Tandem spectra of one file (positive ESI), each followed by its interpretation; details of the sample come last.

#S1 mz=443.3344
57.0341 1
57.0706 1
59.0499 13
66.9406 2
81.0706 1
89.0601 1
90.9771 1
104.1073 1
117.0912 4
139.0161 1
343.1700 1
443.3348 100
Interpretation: Tentative composition C23H48NaO6+. Estimated probability 0.52. Eluted at 24.4 min.
Possible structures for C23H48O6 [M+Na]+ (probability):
  9% CCCCCCCCOC(C)COC(C)COC(C)COC(C)COC(C)CO
  7% CCCCCCCCOCC(C)OCC(C)OCC(C)OCC(C)OCC(C)O (in silico)
  4% CCCCOCC(C)OCC(C)OCC(C)OCC(C)OCC(C)OCCCC
  80% none of these
Annotated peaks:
  443.3348 = C23H48NaO6+ precursor
  117.0912 = C6H13O2+
  59.0499 = C3H7O+
  57.0706 = C4H9+
  57.0341 = C3H5O+

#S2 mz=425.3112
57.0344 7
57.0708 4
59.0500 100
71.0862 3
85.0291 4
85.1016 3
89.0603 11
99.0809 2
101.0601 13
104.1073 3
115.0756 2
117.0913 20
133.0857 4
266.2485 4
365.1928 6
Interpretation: Likely PPG (7), CC(O)COC(C)COC(C)COC(C)COC(C)COC(C)COC(C)CO (C21H44O8, [M+H]+). Likely class: Organooxygen compounds. Estimated probability 0.71. Eluted at 24.4 min.
Possible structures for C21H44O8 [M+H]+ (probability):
  71% PPG (7), CC(O)COC(C)COC(C)COC(C)COC(C)COC(C)COC(C)CO
  29% none of these
Annotated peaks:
  133.0857 = C6H13O3+
  117.0913 = C6H13O2+
  101.0601 = C5H9O2+
  89.0603 = C4H9O2+ (piece *COC(C)CO)
  85.0291 = C4H5O2+
  59.0500 = C3H7O+
  57.0708 = C4H9+
  57.0344 = C3H5O+

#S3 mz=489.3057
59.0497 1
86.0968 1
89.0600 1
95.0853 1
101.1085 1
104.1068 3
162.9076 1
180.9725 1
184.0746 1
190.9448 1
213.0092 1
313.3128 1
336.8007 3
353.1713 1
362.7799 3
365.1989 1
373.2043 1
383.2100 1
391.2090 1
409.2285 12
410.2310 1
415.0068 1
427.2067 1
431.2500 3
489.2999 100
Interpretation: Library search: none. No confident formula. Low-mass fragments fit 95.0853 C7H11+, 89.0600 C4H9O2+, 86.0968 C5H12N+, 59.0497 C3H7O+. Eluted at 24.3 min.

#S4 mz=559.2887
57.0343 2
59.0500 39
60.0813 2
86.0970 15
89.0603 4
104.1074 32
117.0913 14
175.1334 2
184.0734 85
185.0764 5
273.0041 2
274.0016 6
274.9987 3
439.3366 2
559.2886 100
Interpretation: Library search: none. No confident formula. Low-mass fragments fit 117.0913 C6H13O2+, 104.1074 C5H14NO+, 86.0970 C5H12N+. Commonly read as 104.1074 (choline), though other structures fit. Eluted at 24.1 min.

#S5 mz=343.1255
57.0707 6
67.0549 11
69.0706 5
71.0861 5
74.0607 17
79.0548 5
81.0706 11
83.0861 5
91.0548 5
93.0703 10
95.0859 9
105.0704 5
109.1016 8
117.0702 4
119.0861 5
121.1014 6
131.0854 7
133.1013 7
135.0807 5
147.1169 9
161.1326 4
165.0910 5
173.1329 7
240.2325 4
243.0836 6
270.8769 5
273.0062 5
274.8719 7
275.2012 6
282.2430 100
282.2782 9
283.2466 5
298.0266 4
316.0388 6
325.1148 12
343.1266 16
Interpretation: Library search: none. No confident formula. Low-mass fragments fit 147.1169 C11H15+, 135.0807 C9H11O+, 133.1013 C10H13+, 121.1014 C9H13+, 109.1016 C8H13+, 105.0704 C8H9+, 95.0859 C7H11+, 93.0703 C7H9+, 91.0548 C7H7+, 81.0706 C6H9+, 79.0548 C6H7+, 74.0607 C3H8NO+, 67.0549 C5H7+. Eluted at 24.3 min.

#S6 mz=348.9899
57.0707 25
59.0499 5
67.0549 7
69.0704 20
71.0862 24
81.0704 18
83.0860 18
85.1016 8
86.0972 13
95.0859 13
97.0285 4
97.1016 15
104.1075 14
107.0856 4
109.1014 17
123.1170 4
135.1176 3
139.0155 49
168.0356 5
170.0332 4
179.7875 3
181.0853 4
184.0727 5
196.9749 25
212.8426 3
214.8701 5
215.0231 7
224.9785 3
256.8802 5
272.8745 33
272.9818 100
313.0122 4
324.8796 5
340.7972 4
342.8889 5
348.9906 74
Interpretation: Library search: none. No confident formula. Low-mass fragments fit 109.1014 C8H13+, 104.1075 C5H14NO+, 97.1016 C7H13+, 95.0859 C7H11+, 86.0972 C5H12N+, 85.1016 C6H13+, 83.0860 C6H11+, 81.0704 C6H9+, 71.0862 C5H11+, 69.0704 C5H9+, 67.0549 C5H7+. Eluted at 24.1 min.

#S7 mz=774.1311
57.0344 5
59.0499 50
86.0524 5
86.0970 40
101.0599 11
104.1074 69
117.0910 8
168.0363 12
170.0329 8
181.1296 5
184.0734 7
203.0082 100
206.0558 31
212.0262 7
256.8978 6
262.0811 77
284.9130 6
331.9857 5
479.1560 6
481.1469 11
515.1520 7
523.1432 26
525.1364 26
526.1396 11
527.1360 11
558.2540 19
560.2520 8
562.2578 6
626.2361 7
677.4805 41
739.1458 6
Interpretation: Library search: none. No confident formula. Low-mass fragments fit 117.0910 C6H13O2+, 104.1074 C5H14NO+, 101.0599 C5H9O2+, 86.0970 C5H12N+. Commonly read as 104.1074 (choline), though other structures fit. Eluted at 24.0 min.

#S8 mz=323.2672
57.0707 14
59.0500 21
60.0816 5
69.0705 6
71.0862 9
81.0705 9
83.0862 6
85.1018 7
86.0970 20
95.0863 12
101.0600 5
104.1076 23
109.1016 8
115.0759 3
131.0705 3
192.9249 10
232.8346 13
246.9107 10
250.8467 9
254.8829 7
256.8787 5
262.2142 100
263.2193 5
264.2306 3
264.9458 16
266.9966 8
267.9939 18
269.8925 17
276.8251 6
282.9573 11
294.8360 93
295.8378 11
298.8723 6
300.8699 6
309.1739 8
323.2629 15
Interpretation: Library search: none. No confident formula. Low-mass fragments fit 109.1016 C8H13+, 104.1076 C5H14NO+, 101.0600 C5H9O2+, 95.0863 C7H11+, 86.0970 C5H12N+, 85.1018 C6H13+, 83.0862 C6H11+, 81.0705 C6H9+, 71.0862 C5H11+, 69.0705 C5H9+. Commonly read as 104.1076 (choline), 86.0970 (leucine or isoleucine immonium), though other structures fit. Eluted at 24.1 min.

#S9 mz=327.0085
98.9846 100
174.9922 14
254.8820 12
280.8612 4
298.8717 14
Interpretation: Tentative composition C9H19Cl3O4P+. Likely class: Organic phosphoric acids and derivatives. Estimated probability 0.66. Eluted at 24.2 min.
Possible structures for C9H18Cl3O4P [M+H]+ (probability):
  22% Tris(1-chloro-2-propyl)phosphate, CC(CCl)OP(=O)(OC(C)CCl)OC(C)CCl
  78% none of these

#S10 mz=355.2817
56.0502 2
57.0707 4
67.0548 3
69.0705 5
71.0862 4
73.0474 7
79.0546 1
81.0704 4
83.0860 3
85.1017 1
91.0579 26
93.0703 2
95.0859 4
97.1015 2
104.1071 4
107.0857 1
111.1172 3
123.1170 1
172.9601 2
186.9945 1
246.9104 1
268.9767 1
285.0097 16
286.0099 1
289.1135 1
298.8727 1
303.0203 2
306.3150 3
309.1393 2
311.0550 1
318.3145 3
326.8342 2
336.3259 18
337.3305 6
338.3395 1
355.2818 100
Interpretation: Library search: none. No confident formula. Low-mass fragments fit 111.1172 C8H15+, 104.1071 C5H14NO+, 97.1015 C7H13+, 95.0859 C7H11+, 93.0703 C7H9+, 83.0860 C6H11+, 81.0704 C6H9+, 71.0862 C5H11+, 69.0705 C5H9+, 67.0548 C5H7+, 56.0502 C3H6N+. Commonly read as 104.1071 (choline), though other structures fit. Eluted at 24.2 min.

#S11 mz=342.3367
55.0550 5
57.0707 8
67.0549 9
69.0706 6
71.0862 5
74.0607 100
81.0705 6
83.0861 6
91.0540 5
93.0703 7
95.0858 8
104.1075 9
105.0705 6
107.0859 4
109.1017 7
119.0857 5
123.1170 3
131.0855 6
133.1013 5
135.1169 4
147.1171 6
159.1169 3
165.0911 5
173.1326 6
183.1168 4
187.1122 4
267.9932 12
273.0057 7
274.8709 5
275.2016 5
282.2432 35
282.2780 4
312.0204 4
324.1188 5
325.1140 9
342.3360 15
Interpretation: C21H44NO2+; most likely C21H43NO2 as [M+H]+. No structure assigned. Estimated probability 0.79. Eluted at 24.1 min.
Annotated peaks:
  342.3360 = C21H44NO2+ precursor
  147.1171 = C11H15+
  133.1013 = C10H13+
  119.0857 = C9H11+
  109.1017 = C8H13+
  107.0859 = C8H11+
  105.0705 = C8H9+
  104.1075 = C5H14NO+
  95.0858 = C7H11+
  93.0703 = C7H9+
  91.0540 = C7H7+
  83.0861 = C6H11+
  81.0705 = C6H9+
  74.0607 = C3H8NO+
  71.0862 = C5H11+
  69.0706 = C5H9+
  67.0549 = C5H7+
  57.0707 = C4H9+
  55.0550 = C4H7+

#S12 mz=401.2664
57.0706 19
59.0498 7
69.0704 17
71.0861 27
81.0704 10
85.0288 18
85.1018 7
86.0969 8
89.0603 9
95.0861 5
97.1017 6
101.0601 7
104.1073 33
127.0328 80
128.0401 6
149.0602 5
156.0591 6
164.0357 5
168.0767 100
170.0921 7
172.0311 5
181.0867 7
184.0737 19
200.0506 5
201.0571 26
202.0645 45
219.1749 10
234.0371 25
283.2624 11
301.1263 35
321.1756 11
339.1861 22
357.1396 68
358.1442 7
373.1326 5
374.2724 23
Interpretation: Tentative composition C23H38NaO4+. This ion alone may not settle the call. Eluted at 24.0 min.

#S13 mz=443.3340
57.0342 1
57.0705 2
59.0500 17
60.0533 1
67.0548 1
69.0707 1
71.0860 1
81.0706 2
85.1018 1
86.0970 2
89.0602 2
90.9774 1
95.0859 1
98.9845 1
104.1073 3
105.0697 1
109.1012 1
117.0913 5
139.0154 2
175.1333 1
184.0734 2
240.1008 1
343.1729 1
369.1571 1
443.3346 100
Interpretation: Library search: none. No confident formula. Low-mass fragments fit 117.0913 C6H13O2+, 104.1073 C5H14NO+, 95.0859 C7H11+, 89.0602 C4H9O2+, 86.0970 C5H12N+, 81.0706 C6H9+, 57.0705 C4H9+, 57.0342 C3H5O+. Commonly read as 104.1073 (choline), though other structures fit. Eluted at 24.0 min.

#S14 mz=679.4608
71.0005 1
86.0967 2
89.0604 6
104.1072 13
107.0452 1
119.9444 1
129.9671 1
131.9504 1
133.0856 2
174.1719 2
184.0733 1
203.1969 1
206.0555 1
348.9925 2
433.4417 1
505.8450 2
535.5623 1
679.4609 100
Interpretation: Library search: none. No confident formula. Low-mass fragments fit 174.1719 C7H20N5+, 104.1072 C5H14NO+, 89.0604 C4H9O2+, 86.0967 C5H12N+. Commonly read as 104.1072 (choline), 89.0604 (polyethylene glycol unit), though other structures fit. Eluted at 24.1 min.

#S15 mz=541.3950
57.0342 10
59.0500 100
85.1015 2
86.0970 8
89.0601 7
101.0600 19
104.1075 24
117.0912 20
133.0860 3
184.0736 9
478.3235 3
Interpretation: [M+H]+ of C27H56O10; probably PPG (9), CC(O)COC(C)COC(C)COC(C)COC(C)COC(C)COC(C)COC(C)COC(C)CO or a near isomer. Likely class: Organooxygen compounds. Estimated probability 0.78. Eluted at 24.1 min.
Possible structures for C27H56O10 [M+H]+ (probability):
  38% PPG (9), CC(O)COC(C)COC(C)COC(C)COC(C)COC(C)COC(C)COC(C)COC(C)CO
  62% none of these
Annotated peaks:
  117.0912 = C6H13O2+
  101.0600 = C5H9O2+
  89.0601 = C4H9O2+
  59.0500 = C3H7O+
  57.0342 = C3H5O+

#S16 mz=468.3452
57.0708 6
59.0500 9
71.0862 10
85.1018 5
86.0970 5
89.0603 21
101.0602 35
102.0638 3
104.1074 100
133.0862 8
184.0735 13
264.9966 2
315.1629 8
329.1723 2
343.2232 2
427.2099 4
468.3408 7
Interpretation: Probably LPC O-15:0, C23H50NO6P, as [M+H]+. Estimated probability 0.84. Eluted at 24.3 min.
Annotated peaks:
  184.0735 = C5H15NO4P+
  104.1074 = C5H14NO+
  101.0602 = C5H9O2+
  86.0970 = C5H12N+
  85.1018 = C6H13+
  71.0862 = C5H11+
  59.0500 = C3H7O+
  57.0708 = C4H9+

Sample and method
Sample origin: Bathymodiolus childressi
MS platform: Q Exactive
Preparation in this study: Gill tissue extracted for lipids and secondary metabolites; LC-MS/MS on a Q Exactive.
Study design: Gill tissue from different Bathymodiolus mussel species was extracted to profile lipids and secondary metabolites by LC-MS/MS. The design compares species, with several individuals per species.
Material: gill tissue
Dataset: Bathymodiolus comp
